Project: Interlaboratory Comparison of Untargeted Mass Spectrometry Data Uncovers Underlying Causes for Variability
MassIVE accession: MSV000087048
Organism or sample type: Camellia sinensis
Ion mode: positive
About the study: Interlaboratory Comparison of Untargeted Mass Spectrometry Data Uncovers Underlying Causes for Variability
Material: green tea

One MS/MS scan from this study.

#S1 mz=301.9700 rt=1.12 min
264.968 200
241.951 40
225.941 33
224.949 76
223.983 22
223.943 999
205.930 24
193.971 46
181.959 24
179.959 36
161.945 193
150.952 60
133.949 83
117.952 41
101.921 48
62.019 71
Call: Reads as inorganic or metal-containing ion. Estimated probability 0.80.
